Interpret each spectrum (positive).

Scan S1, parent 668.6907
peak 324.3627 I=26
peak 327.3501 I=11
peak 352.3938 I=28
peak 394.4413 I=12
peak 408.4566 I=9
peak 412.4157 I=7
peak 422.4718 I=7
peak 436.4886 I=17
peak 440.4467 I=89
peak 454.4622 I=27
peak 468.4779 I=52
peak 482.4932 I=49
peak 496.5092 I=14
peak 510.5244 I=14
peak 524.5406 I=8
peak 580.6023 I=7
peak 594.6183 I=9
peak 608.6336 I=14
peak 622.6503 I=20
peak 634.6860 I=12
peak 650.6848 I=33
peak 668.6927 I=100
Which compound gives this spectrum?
Best ion formula, uncertain: C43H90NO3+. Confidence 0.63. Retention 65.4 min.
Peak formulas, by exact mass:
- 324.3627 = C22H46N+
- 352.3938 = C24H50N+
- 394.4413 = C27H56N+
- 408.4566 = C28H58N+
- 412.4157 = C26H54NO2+
- 422.4718 = C29H60N+
- 436.4886 = C30H62N+
- 440.4467 = C28H58NO2+
- 454.4622 = C29H60NO2+
- 468.4779 = C30H62NO2+
- 482.4932 = C31H64NO2+ (loss of C12H26O)
- 496.5092 = C32H66NO2+ (loss of C11H24O)
- 510.5244 = C33H68NO2+ (loss of C10H22O)
- 524.5406 = C34H70NO2+ (loss of C9H20O)
- 580.6023 = C38H78NO2+ (loss of C5H12O)
- 594.6183 = C39H80NO2+ (loss of C4H10O)
- 608.6336 = C40H82NO2+ (loss of C3H8O)
- 622.6503 = C41H84NO2+ (loss of C2H6O)
- 650.6848 = C43H88NO2+ (loss of H2O)
- 668.6927 = precursor

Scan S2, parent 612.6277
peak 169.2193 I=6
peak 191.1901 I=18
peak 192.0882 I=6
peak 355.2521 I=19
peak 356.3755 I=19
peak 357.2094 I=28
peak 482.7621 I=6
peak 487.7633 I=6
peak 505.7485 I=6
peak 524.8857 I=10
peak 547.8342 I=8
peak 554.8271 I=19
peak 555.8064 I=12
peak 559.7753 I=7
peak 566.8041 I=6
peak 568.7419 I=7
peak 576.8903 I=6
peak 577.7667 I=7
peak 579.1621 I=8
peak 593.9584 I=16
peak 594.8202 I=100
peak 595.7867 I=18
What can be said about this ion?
Reads as inorganic or metal-containing ion. Confidence 0.65. Retention 65.5 min.

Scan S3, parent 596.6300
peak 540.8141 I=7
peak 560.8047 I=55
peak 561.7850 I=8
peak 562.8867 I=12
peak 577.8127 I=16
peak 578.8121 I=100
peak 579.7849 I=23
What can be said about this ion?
Reads as inorganic or metal-containing ion. Confidence 0.80. Retention 65.5 min.

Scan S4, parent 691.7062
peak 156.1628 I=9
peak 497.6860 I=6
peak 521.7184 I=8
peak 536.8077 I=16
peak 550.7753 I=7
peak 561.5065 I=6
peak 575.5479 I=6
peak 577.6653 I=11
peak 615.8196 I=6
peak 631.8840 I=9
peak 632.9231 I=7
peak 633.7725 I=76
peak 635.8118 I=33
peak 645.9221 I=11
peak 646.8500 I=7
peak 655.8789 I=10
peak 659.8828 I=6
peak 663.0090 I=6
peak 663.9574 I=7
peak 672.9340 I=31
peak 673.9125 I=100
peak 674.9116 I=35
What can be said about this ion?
Reads as inorganic or metal-containing ion. Confidence 0.65. Retention 65.5 min.

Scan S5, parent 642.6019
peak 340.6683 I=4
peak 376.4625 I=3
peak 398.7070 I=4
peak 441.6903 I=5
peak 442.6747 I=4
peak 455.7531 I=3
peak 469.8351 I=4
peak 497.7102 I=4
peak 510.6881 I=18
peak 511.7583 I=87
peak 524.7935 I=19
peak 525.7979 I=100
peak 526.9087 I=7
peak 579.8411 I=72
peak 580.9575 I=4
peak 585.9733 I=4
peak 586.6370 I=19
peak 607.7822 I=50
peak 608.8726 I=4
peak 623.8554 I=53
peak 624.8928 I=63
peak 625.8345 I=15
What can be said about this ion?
Best ion formula, uncertain: C39H80NO5+. Much of the strong signal is not assigned to this ion. Retention 65.6 min.

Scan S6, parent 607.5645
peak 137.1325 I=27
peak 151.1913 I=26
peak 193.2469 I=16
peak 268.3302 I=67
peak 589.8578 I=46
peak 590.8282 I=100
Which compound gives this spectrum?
Best ion formula, uncertain: C39H75O4+. Retention 65.6 min.

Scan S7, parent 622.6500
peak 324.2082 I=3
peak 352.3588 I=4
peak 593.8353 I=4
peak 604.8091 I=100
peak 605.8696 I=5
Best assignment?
Best ion formula, uncertain: C41H84NO2+. A better scan would help confirm this. Retention 65.6 min.

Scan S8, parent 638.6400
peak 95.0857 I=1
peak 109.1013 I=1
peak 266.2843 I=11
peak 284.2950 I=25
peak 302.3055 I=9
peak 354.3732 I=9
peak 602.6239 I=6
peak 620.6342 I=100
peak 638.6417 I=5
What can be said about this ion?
Likely the lipid Cer 41:0;O2 (C41H83NO3, [M+H]+). Confidence 0.82. Retention 65.7 min.
Peak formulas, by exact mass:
- 266.2843 = C18H36N+
- 284.2950 = C18H38NO+
- 302.3055 = C18H40NO2+
- 354.3732 = C23H48NO+
- 602.6239 = C41H80NO+ (loss of 2 H2O)
- 620.6342 = C41H82NO2+ (loss of H2O)
- 638.6417 = precursor

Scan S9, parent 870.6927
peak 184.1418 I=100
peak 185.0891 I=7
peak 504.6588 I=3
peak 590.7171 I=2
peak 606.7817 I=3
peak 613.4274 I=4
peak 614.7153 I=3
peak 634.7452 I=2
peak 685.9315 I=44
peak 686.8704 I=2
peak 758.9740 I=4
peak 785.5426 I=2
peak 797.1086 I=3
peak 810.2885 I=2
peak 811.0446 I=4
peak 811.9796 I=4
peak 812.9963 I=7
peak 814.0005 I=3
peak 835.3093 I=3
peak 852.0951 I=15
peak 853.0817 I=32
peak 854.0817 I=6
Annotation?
Best ion formula, uncertain: C50H97NO8P+. Much of the strong signal is not assigned to this ion. Retention 65.8 min.

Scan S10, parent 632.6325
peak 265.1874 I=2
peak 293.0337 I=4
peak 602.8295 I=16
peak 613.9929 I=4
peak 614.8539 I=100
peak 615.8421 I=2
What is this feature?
Reads as inorganic or metal-containing ion. Confidence 0.65. Retention 65.9 min.

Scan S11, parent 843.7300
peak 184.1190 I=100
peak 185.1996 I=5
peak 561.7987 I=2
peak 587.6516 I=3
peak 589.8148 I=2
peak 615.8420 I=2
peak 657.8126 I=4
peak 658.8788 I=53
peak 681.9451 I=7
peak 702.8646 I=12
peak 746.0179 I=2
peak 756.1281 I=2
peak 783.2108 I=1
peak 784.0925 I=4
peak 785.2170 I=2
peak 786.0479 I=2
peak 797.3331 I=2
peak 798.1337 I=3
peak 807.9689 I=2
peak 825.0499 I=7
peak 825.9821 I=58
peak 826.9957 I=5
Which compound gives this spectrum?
Best ion formula, uncertain: C49H100N2O6P+. Retention 65.9 min.

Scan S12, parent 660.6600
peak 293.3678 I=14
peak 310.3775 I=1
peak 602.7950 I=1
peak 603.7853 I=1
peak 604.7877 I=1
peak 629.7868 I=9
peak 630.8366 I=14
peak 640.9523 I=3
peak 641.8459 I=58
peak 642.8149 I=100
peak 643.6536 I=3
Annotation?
Best ion formula, uncertain: C44H84NO2+. What was isolated is the M+2 isotope of that ion. Retention 66.0 min.

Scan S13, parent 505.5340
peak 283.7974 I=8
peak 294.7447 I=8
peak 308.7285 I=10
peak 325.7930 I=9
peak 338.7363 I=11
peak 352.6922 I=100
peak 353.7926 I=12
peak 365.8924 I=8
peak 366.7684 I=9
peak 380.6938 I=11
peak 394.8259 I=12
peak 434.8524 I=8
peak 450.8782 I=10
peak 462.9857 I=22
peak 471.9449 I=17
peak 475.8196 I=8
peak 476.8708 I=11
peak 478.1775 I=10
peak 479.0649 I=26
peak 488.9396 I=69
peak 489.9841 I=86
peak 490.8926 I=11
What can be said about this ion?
Reads as inorganic or metal-containing ion. Confidence 0.65. Retention 66.0 min.

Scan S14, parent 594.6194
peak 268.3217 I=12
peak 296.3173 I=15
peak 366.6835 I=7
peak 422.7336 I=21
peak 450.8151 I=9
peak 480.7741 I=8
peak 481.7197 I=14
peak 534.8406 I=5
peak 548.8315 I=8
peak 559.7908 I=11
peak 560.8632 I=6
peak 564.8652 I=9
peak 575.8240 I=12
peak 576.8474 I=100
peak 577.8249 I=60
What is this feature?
Reads as inorganic or metal-containing ion. Confidence 0.65. Retention 66.0 min.

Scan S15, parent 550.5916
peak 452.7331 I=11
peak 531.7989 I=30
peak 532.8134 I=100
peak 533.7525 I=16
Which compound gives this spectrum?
Best ion formula, uncertain: C37H76NO+. A better scan would help confirm this. Retention 66.1 min.

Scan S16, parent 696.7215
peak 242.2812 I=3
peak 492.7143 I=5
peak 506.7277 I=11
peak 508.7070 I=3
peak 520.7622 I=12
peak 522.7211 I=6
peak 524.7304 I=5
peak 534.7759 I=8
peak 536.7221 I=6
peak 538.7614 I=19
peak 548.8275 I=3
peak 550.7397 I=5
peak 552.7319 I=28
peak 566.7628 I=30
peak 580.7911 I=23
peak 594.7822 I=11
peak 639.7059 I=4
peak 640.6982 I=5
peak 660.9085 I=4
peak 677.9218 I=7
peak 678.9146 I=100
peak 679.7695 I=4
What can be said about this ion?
Reads as inorganic or metal-containing ion. Confidence 0.65. Retention 66.1 min.

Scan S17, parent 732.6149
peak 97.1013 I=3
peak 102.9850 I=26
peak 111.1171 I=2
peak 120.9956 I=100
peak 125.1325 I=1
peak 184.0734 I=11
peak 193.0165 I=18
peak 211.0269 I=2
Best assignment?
Best ion formula, uncertain: C42H86NO6S+. Confidence 0.68. Retention 66.2 min.
Peak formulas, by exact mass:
- 102.9850 = C3H3O2S+
- 120.9956 = C3H5O3S+
- 184.0734 = C9H12O4+•
- 193.0165 = C6H9O5S+
Possible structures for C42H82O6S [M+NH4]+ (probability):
- octadecyl 3-(3-octadecoxy-3-oxopropyl)sulfonylpropanoate, CCCCCCCCCCCCCCCCCCOC(=O)CCS(=O)(=O)CCC(=O)OCCCCCCCCCCCCCCCCCC 0.24
- something else 0.76

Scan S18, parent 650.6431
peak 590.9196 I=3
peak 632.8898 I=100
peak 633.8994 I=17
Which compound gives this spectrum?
Best ion formula, uncertain: C42H84NO3+. Retention 66.2 min.

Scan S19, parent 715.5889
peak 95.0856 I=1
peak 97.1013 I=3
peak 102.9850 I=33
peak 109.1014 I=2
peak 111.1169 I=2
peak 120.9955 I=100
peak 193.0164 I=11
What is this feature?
Tentative formulas, best first: C42H83O6S+ 0.10. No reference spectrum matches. Retention 66.2 min.

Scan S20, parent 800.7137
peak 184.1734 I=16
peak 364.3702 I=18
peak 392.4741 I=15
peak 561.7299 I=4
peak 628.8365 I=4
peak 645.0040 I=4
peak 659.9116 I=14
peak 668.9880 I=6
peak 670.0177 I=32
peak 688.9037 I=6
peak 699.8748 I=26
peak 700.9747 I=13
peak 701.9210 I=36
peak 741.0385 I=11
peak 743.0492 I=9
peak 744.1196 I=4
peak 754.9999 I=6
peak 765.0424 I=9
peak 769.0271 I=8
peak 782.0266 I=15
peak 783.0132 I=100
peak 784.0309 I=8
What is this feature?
Best ion formula, uncertain: C51H94NO5+. A better scan would help confirm this. Much of the strong signal is not assigned to this ion. Retention 66.2 min.

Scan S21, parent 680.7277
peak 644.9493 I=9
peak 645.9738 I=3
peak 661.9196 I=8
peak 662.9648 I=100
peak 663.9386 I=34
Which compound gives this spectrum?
Reads as inorganic or metal-containing ion. A better scan would help confirm this. Confidence 0.78. Retention 66.3 min.

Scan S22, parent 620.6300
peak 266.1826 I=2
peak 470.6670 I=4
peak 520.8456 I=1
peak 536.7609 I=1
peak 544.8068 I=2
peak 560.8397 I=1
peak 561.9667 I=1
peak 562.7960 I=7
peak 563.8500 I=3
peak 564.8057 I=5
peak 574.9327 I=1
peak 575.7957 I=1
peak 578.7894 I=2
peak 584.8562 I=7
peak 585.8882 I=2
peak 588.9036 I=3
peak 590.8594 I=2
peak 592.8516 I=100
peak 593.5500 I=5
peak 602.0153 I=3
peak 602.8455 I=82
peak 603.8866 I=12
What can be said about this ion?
Reads as inorganic or metal-containing ion. Confidence 0.65. Retention 66.4 min.

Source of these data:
Species: Homo sapiens
MS platform: LTQ Orbitrap Velos
Study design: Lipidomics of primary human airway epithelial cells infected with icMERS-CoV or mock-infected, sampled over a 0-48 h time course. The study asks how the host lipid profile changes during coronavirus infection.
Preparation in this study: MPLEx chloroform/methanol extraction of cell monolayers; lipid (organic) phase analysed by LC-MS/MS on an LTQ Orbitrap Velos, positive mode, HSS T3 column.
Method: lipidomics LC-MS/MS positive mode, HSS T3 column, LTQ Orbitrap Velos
Material: primary human airway epithelial cells
Time: 12 h
Treatment: icMERS-CoV infection
Project: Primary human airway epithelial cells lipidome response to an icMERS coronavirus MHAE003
